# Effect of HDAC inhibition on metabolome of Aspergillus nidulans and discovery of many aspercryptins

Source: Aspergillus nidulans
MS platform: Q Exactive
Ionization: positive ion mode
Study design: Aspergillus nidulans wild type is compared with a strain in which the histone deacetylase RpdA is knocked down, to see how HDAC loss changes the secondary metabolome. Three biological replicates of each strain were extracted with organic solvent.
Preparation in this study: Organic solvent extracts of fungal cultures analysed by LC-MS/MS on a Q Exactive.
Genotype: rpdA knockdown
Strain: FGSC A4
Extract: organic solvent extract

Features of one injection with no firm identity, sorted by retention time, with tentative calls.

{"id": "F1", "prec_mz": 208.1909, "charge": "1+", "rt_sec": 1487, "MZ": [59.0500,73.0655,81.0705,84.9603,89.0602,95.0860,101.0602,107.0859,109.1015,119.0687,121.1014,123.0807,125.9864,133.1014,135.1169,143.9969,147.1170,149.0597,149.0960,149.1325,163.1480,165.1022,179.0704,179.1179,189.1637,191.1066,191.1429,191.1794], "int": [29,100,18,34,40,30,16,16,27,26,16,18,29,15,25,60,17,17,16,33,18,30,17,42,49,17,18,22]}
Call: C10H26NO3+; most likely C10H22O3 as [M+NH4]+. No structure assigned.

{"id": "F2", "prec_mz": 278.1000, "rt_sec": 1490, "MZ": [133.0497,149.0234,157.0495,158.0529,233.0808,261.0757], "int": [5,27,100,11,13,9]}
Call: Formula candidates: C12H17NNaO5+ (score 0.10, explains 74%).

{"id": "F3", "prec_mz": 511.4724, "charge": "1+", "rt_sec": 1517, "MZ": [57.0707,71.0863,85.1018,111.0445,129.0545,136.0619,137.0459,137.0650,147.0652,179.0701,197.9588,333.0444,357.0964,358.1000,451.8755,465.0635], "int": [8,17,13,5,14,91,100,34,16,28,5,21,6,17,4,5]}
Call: By mass alone: 111.0445 C6H7O2+, 85.1018 C6H13+, 71.0863 C5H11+, 57.0707 C4H9+.

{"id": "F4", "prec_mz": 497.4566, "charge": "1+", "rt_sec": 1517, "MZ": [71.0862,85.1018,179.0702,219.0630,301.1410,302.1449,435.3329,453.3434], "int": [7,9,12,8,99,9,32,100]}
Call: Tentative composition C31H61O4+. This spectrum alone may not be enough to confirm it. Some main peaks are unassigned, so the spectrum may be mixed.

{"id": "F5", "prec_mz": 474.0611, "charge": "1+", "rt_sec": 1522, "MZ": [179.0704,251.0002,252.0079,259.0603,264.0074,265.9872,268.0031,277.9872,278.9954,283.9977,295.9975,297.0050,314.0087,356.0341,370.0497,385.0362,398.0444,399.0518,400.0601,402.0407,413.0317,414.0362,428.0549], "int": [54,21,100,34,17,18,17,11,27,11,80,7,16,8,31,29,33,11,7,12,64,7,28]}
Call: Precursor loses CH2O2 to 428.0549. Formula candidates: C20H16N3O9S+ (score 0.10, explains 100%).

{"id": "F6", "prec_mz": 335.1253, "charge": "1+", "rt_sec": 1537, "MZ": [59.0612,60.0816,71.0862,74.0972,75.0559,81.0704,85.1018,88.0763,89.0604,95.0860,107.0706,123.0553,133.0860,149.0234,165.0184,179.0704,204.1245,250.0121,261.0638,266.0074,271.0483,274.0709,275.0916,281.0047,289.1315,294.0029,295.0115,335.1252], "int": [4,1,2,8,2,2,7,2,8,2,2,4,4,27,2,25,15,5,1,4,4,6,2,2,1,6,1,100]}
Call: By mass alone: 107.0706 C4H11O3+, 95.0860 C7H11+, 89.0604 C4H9O2+, 88.0763 C4H10NO+, 85.1018 C6H13+, 81.0704 C6H9+, 75.0559 C2H7N2O+, 74.0972 C4H12N+, 71.0862 C5H11+, 60.0816 C3H10N+, 59.0612 C2H7N2+. Possible markers: 89.0604 (polyethylene glycol unit).

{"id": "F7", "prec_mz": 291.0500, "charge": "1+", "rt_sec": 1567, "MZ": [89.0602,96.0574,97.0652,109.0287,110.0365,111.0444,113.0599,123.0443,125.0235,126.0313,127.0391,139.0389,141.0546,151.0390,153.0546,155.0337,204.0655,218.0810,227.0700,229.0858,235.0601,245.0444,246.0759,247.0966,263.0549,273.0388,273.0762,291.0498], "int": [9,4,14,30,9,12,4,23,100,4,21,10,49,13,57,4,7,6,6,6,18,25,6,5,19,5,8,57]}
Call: [M+H]+ of C14H10O7; a weak lead is 3-(5-formyl-2,3-dihydroxyphenoxy)-4,5-dihydroxybenzaldehyde, O=Cc1cc(O)c(O)c(Oc2cc(C=O)cc(O)c2O)c1 or something close to it. Confidence 0.50.
Ranked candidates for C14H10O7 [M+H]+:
  3-(5-formyl-2,3-dihydroxyphenoxy)-4,5-dihydroxybenzaldehyde, O=Cc1cc(O)c(O)c(Oc2cc(C=O)cc(O)c2O)c1 34%
  not listed 66%
Annotated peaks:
  109.0287 C6H5O2+
  111.0444 C6H7O2+
  123.0443 C7H7O2+
  125.0235 C6H5O3+
  127.0391 C6H7O3+
  139.0389 C7H7O3+
  151.0390 C8H7O3+
  155.0337 C7H7O4+
  235.0601 C12H11O5+ loss of C2O2
  245.0444 C13H9O5+ loss of CH2O2
  263.0549 C13H11O6+ loss of CO
  273.0388 C14H9O6+ loss of H2O
  291.0498 precursor

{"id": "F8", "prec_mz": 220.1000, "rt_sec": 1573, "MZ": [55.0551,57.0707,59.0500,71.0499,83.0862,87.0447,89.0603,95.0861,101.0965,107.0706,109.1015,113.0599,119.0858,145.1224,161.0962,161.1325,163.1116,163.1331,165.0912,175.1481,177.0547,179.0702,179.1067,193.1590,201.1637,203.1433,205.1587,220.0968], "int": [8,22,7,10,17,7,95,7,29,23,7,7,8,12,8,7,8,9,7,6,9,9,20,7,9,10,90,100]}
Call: By mass alone: 109.1015 C8H13+, 107.0706 C4H11O3+, 101.0965 C6H13O+, 95.0861 C7H11+, 89.0603 C4H9O2+, 87.0447 C4H7O2+, 83.0862 C6H11+, 71.0499 C4H7O+, 59.0500 C3H7O+, 57.0707 C4H9+, 55.0551 C4H7+. Possible markers: 89.0603 (polyethylene glycol unit).

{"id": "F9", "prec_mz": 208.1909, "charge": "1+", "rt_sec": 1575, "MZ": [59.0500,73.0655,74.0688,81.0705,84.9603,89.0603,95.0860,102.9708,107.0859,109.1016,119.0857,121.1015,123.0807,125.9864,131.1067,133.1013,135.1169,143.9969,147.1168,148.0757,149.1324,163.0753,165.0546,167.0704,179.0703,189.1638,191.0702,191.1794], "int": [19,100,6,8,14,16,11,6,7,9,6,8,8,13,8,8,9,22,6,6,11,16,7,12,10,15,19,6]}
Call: Tentative composition C10H26NO3+. This spectrum alone may not be enough to confirm it. Confidence 0.67.
Annotated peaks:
  59.0500 C3H7O+
  73.0655 C4H9O+
  81.0705 C6H9+
  89.0603 C4H9O2+
  95.0860 C7H11+
  107.0859 C8H11+
  109.1016 C8H13+ loss of C2H13NO3
  131.1067 C7H15O2+ loss of C3H11NO

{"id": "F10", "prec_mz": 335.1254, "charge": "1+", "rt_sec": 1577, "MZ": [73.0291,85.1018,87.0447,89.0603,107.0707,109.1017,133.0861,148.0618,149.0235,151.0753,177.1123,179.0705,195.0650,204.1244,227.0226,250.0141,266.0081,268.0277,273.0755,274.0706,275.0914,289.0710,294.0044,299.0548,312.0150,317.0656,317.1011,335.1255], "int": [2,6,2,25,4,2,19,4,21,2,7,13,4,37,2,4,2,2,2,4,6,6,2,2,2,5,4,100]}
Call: By mass alone: 107.0707 C4H11O3+, 89.0603 C4H9O2+, 87.0447 C4H7O2+, 85.1018 C6H13+, 73.0291 C3H5O2+. Possible markers: 89.0603 (polyethylene glycol unit).

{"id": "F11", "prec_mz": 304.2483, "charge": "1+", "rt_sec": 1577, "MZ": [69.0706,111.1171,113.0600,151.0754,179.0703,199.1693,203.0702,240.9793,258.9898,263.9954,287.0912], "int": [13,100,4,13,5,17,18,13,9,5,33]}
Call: Tentatively 2,2,4-Trimethyl-1,3-pentadienol diisobutyrate, CC(C)C(=O)OCC(C)(C)C(OC(=O)C(C)C)C(C)C (C16H30O4, [M+NH4]+). Confidence 0.61.
Ranked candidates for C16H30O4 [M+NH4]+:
  2,2,4-Trimethyl-1,3-pentadienol diisobutyrate, CC(C)C(=O)OCC(C)(C)C(OC(=O)C(C)C)C(C)C 61%
  2,4,4-trimethylpentane-1,3-diyl bis(2-methylpropanoate), CC(C)C(=O)OCC(C)C(OC(=O)C(C)C)C(C)(C)C 5%
  not listed 34%
Annotated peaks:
  69.0706 C5H9+
  111.1171 C8H15+
  113.0600 C6H9O2+
  151.0754 C9H11O2+
  199.1693 C12H23O2+

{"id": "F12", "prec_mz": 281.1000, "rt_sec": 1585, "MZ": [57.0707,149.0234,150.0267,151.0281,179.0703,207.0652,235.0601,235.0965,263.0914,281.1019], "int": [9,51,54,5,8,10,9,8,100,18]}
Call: The ion is C12H18NaO6+. This ion alone may not settle the call.

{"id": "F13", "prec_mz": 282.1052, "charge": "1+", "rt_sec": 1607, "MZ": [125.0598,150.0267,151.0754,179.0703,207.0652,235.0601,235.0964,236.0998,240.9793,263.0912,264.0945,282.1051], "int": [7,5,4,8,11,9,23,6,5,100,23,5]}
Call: Reads as calcium adduct ion (CaC9H24NO4S+). Confidence 0.60.

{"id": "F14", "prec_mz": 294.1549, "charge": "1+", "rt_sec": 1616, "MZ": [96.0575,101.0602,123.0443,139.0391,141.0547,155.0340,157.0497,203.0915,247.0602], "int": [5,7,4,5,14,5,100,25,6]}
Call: Likely Triethyl citrate, CCOC(=O)CC(O)(CC(=O)OCC)C(=O)OCC or a close isomer (C12H20O7, [M+NH4]+). Confidence 0.82.
Ranked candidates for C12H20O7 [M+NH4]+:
  Triethyl citrate, CCOC(=O)CC(O)(CC(=O)OCC)C(=O)OCC 40%
  not listed 60%
Annotated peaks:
  101.0602 C5H9O2+
  123.0443 C7H7O2+
  139.0391 C7H7O3+
  141.0547 C7H9O3+
  155.0340 C7H7O4+
  157.0497 C7H9O4+
  203.0915 C9H15O5+ loss of C3H9NO2

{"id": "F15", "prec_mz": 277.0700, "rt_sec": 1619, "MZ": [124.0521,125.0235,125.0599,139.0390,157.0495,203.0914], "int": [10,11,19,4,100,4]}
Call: Tentative composition C14H13O6+. Confidence 0.53.
Annotated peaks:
  124.0521 C7H8O2+•
  125.0235 C6H5O3+
  125.0599 C7H9O2+
  139.0390 C7H7O3+
  157.0495 C7H9O4+

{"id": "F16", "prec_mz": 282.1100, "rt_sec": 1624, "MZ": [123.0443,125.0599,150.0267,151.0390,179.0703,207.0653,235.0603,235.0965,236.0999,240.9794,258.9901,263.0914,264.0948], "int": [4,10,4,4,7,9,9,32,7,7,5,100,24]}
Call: Formula candidates: C10H21NO6P+ (score 0.31, explains 72%).

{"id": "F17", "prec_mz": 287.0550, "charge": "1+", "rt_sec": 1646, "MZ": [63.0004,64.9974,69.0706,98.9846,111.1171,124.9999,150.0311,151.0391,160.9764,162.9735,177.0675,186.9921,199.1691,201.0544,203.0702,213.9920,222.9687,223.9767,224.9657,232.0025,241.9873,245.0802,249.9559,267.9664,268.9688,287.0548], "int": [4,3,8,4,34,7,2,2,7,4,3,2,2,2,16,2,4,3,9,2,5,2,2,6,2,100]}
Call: Likely metal adduct ion. Confidence 0.50.

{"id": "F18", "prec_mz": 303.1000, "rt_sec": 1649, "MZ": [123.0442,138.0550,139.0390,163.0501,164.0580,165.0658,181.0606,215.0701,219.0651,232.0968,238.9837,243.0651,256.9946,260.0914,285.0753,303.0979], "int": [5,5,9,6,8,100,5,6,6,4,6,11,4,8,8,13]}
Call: Reads as calcium adduct ion (CaC12H20N2O3Na+). Confidence 0.50.

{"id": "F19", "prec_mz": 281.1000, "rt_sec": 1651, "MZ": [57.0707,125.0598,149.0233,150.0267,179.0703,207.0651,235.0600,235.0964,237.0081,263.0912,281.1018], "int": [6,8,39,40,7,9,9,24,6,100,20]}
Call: Tentative composition C12H18NaO6+. This ion alone may not settle the call. Confidence 0.86.
Annotated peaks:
  57.0707 C4H9+
  125.0598 C7H9O2+
  149.0233 C8H5O3+
  179.0703 C10H11O3+
  207.0651 C11H11O4+ loss of CH7NaO2
  263.0912 C12H16NaO5+ loss of H2O
  281.1018 precursor
